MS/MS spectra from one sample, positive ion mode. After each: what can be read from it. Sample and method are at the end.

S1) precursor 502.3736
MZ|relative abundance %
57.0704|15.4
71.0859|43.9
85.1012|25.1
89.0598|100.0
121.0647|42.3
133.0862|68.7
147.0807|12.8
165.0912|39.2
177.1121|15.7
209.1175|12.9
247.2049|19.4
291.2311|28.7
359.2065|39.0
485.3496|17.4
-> Tentatively CCCCCCCCCc1ccc(OCCOCCOCCOCCOCCOCCO)cc1 or a related isomer (C27H48O7, [M+NH4]+). Confidence 0.51. Observed at 5.4 min.
Structure candidates for C27H48O7 [M+NH4]+, most likely first: CCCCCCC(C)(C)c1ccc(OCCOCCOCCOCCOCCOCCO)cc1: 0.21; CCCCCCCCCc1ccc(OCCOCCOCCOCCOCCOCCO)cc1: 0.14; something else: 0.65
Peaks: 57.0704 C4H9+; 71.0859 C5H11+; 85.1012 C6H13+; 121.0647 C8H9O+; 147.0807 C10H11O+; 165.0912 C10H13O2+; 209.1175 C12H17O3+; 247.2049 C17H27O+; 359.2065 C18H31O7+; 485.3496 C27H49O7+ (loss of NH3)

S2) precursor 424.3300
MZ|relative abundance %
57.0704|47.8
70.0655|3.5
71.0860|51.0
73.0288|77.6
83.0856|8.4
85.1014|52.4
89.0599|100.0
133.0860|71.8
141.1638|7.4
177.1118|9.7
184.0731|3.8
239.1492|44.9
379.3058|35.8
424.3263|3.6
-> Ion C21H46NO7+, likely [M+NH4]+ of C21H42O7; structure open. Confidence 0.82. Observed at 5.4 min.
Structure candidates for C21H42O7 [M+NH4]+, most likely first: CCCCCCCCCCOCCOCCOCCOCCOCCOC=O (in silico): 0.17; something else: 0.83
Peaks: 57.0704 C4H9+; 71.0860 C5H11+; 73.0288 C3H5O2+; 83.0856 C6H11+; 85.1014 C6H13+; 89.0599 C4H9O2+; 133.0860 C6H13O3+; 141.1638 C10H21+; 177.1118 C8H17O4+; 239.1492 C10H23O6+; 379.3058 C20H43O6+ (loss of CH3NO); 424.3263 precursor

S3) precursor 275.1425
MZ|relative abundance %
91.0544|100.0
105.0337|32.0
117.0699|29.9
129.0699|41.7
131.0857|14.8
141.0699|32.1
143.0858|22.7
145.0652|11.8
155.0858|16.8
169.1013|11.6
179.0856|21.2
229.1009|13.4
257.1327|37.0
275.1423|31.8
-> Ion C20H19O+, likely [M+H]+ of C20H18O; structure open. Confidence 0.75. Observed at 5.4 min.
Peaks: 91.0544 C7H7+; 105.0337 C7H5O+; 117.0699 C9H9+; 129.0699 C10H9+; 131.0857 C10H11+; 141.0699 C11H9+; 143.0858 C11H11+; 145.0652 C10H9O+; 155.0858 C12H11+; 169.1013 C13H13+; 179.0856 C14H11+ (loss of C6H8O); 229.1009 C18H13+ (loss of C2H6O); 257.1327 C20H17+ (loss of H2O); 275.1423 precursor

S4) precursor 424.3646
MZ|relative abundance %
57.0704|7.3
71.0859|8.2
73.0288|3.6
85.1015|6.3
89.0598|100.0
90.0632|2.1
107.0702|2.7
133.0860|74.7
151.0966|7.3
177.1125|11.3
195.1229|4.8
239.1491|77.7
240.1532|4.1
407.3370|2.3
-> [M+NH4]+ of C22H46O6; probably Laureth-5, CCCCCCCCCCCCOCCOCCOCCOCCOCCO or a near isomer. Likely class: Organooxygen compounds. Confidence 0.78. Observed at 5.5 min.
Structure candidates for C22H46O6 [M+NH4]+, most likely first: Laureth-5, CCCCCCCCCCCCOCCOCCOCCOCCOCCO: 0.49; CCCCCCCCCCC(C)OCCOCCOCCOCCOCCO: 0.17; CCCCCCCCCC(CC)OCCOCCOCCOCCOCCO: 0.09; CCCCCCCC(CCCC)OCCOCCOCCOCCOCCO: 0.04; something else: 0.21
Peaks: 57.0704 C4H9+; 71.0859 C5H11+; 85.1015 C6H13+; 151.0966 C6H15O4+; 195.1229 C8H19O5+; 239.1491 C10H23O6+

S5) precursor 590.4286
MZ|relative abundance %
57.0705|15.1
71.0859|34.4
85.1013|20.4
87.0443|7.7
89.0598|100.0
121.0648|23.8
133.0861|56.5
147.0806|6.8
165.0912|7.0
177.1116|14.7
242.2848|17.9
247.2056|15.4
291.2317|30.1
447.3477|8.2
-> Tentatively CCCCCCCCCc1ccc(OCCOCCOCCOCCOCCOCCOCCOCCO)cc1 or a related isomer (C31H56O9, [M+NH4]+). Confidence 0.53. Observed at 5.4 min.
Structure candidates for C31H56O9 [M+NH4]+, most likely first: CCCCCCCCCc1ccc(OCCOCCOCCOCCOCCOCCOCCOCCO)cc1: 0.42; CCCCCCC(C)(C)c1ccc(OCCOCCOCCOCCOCCOCCOCCOCCO)cc1: 0.07; CCC(C)CCC(CC)c1ccc(OCCOCCOCCOCCOCCOCCOCCOCCO)cc1: 0.03; something else: 0.48
Peaks: 57.0705 C4H9+; 71.0859 C5H11+; 85.1013 C6H13+; 87.0443 C4H7O2+; 121.0648 C8H9O+; 147.0806 C10H11O+; 165.0912 C10H13O2+; 242.2848 C16H36N+; 247.2056 C17H27O+; 291.2317 C19H31O2+; 447.3477 C28H47O4+

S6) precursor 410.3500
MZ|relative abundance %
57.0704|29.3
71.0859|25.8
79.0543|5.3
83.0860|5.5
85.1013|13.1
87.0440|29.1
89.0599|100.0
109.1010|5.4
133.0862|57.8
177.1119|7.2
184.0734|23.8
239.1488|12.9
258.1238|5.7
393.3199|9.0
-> Ion formula probably C21H48NO6+. This scan alone may not settle the call. Confidence 0.72. Observed at 5.4 min.
Structure candidates for C21H44O6 [M+NH4]+, most likely first: 2-[2-[2-[2-(2-undecoxyethoxy)ethoxy]ethoxy]ethoxy]ethanol, CCCCCCCCCCCOCCOCCOCCOCCOCCO: 0.40; CC(C)CCCCCCCCOCCOCCOCCOCCOCCO: 0.03; something else: 0.57
Peaks: 57.0704 C4H9+; 71.0859 C5H11+; 79.0543 C6H7+; 83.0860 C6H11+; 85.1013 C6H13+; 87.0440 C4H7O2+; 109.1010 C8H13+; 239.1488 C10H23O6+; 393.3199 C21H45O6+ (loss of NH3)

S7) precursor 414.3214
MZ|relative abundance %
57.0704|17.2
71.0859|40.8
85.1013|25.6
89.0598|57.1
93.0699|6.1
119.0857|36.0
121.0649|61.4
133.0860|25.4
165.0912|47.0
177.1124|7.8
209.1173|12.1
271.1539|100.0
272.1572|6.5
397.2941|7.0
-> Tentatively nonoxynol 4, CCCCCCCCCc1ccc(OCCOCCOCCOCCO)cc1 or a related isomer (C23H40O5, [M+NH4]+). Confidence 0.51. Observed at 5.4 min.
Structure candidates for C23H40O5 [M+NH4]+, most likely first: CCCCCCC(C)(C)c1ccc(OCCOCCOCCOCCO)cc1: 0.30; nonoxynol 4, CCCCCCCCCc1ccc(OCCOCCOCCOCCO)cc1: 0.19; something else: 0.51
Peaks: 57.0704 C4H9+; 71.0859 C5H11+; 85.1013 C6H13+; 93.0699 C7H9+; 119.0857 C9H11+; 121.0649 C8H9O+; 165.0912 C10H13O2+; 209.1173 C12H17O3+; 271.1539 C14H23O5+; 397.2941 C23H41O5+ (loss of NH3)

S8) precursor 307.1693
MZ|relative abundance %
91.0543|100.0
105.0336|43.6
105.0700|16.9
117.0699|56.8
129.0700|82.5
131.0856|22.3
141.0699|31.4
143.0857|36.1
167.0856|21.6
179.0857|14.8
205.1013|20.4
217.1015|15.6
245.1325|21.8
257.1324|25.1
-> Ion C21H23O2+, likely [M+H]+ of C21H22O2; structure open. Confidence 0.75. Observed at 5.4 min.
Peaks: 91.0543 C7H7+; 105.0336 C7H5O+; 105.0700 C8H9+; 117.0699 C9H9+; 129.0700 C10H9+; 131.0856 C10H11+; 141.0699 C11H9+; 143.0857 C11H11+; 167.0856 C13H11+; 179.0857 C14H11+; 205.1013 C16H13+; 217.1015 C17H13+ (loss of C4H10O2); 245.1325 C19H17+ (loss of C2H6O2); 257.1324 C20H17+ (loss of CH6O2)

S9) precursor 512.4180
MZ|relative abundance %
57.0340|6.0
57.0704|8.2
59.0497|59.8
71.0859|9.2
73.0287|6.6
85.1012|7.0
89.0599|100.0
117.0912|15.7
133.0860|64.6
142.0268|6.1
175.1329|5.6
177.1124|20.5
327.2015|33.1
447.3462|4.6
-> Ion C26H58NO8+, likely [M+NH4]+ of C26H54O8; structure open. Confidence 0.81. Observed at 5.5 min.
Structure candidates for C26H54O8 [M+NH4]+, most likely first: Dodecylheptaglycol, CCCCCCCCCCCCOCCOCCOCCOCCOCCOCCOCCO: 0.47; CCCCCCCCCCC(C)OCCOCCOCCOCCOCCOCCOCCO (in silico): 0.03; something else: 0.50
Peaks: 57.0340 C3H5O+; 57.0704 C4H9+; 59.0497 C3H7O+; 71.0859 C5H11+; 73.0287 C3H5O2+; 85.1012 C6H13+; 89.0599 C4H9O2+; 117.0912 C6H13O2+; 133.0860 C6H13O3+; 175.1329 C9H19O3+; 177.1124 C8H17O4+; 327.2015 C14H31O8+

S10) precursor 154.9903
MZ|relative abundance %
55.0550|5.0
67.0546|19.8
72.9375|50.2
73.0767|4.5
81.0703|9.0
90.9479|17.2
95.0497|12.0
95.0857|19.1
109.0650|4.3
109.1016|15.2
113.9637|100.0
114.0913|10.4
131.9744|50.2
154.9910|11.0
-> Likely iron adduct ion: FeC4H7N2O+. Confidence 0.95. Observed at 5.4 min.

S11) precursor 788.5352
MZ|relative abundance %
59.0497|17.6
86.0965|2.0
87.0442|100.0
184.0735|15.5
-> Low-mass fragments fit 87.0442 C4H7O2+, 59.0497 C3H7O+. Observed at 5.5 min.

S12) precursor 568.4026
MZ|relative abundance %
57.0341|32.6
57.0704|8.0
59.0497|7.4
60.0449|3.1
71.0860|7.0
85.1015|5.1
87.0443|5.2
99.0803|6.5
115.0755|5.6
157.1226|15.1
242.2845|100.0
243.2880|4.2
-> Low-mass fragments fit 87.0443 C4H7O2+, 85.1015 C6H13+, 71.0860 C5H11+, 59.0497 C3H7O+, 57.0704 C4H9+, 57.0341 C3H5O+. Tentative formulas, best first: C35H54NO5+, score 0.17. Observed at 5.4 min.

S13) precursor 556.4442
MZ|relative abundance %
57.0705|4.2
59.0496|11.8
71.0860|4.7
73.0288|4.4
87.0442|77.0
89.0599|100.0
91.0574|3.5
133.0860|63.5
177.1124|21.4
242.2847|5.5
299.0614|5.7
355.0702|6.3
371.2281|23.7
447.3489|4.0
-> [M+NH4]+ of C28H58O9; probably Octaethylene glycol monododecyl ether, CCCCCCCCCCCCOCCOCCOCCOCCOCCOCCOCCOCCO or a near isomer. Confidence 0.70. Observed at 5.4 min.
Structure candidates for C28H58O9 [M+NH4]+, most likely first: Octaethylene glycol monododecyl ether, CCCCCCCCCCCCOCCOCCOCCOCCOCCOCCOCCOCCO: 0.70; something else: 0.30
Peaks: 57.0705 C4H9+; 59.0496 C3H7O+; 71.0860 C5H11+; 73.0288 C3H5O2+; 87.0442 C4H7O2+; 89.0599 C4H9O2+; 133.0860 C6H13O3+; 177.1124 C8H17O4+; 242.2847 C16H36N+; 371.2281 C16H35O9+

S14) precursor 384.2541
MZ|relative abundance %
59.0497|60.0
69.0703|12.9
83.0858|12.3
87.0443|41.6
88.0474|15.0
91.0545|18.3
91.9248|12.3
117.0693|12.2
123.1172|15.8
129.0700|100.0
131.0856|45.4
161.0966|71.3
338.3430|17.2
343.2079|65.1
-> Ion C24H34NO3+, likely [M+NH4]+ of C24H30O3; structure open. Confidence 0.85. Observed at 5.4 min.
Peaks: 59.0497 C3H7O+; 69.0703 C5H9+; 83.0858 C6H11+; 87.0443 C4H7O2+; 91.0545 C7H7+; 117.0693 C9H9+; 123.1172 C9H15+; 129.0700 C10H9+; 131.0856 C10H11+; 161.0966 C11H13O+

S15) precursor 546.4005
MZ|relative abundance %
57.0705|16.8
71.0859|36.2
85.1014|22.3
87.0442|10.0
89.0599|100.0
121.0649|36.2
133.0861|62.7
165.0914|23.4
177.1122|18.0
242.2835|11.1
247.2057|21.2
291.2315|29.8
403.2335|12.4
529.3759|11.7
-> Tentatively CCCCCCCCCc1ccc(OCCOCCOCCOCCOCCOCCOCCO)cc1 or a related isomer (C29H52O8, [M+NH4]+). Confidence 0.52. Observed at 5.4 min.
Structure candidates for C29H52O8 [M+NH4]+, most likely first: CCCCCCCCCc1ccc(OCCOCCOCCOCCOCCOCCOCCO)cc1: 0.22; CCCCCCC(C)(C)c1ccc(OCCOCCOCCOCCOCCOCCOCCO)cc1: 0.18; something else: 0.60
Peaks: 57.0705 C4H9+; 71.0859 C5H11+; 85.1014 C6H13+; 87.0442 C4H7O2+; 121.0649 C8H9O+; 165.0914 C10H13O2+; 242.2835 C16H36N+; 247.2057 C17H27O+; 291.2315 C19H31O2+; 403.2335 C20H35O8+; 529.3759 C29H53O8+ (loss of NH3)

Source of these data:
Species: Homo sapiens
Acquired on: Q Exactive
Method: C18 positive ESI, Q Exactive
Material: standard mix of compounds
Run type: standard
Title: Amerindians UrbanizationGradient
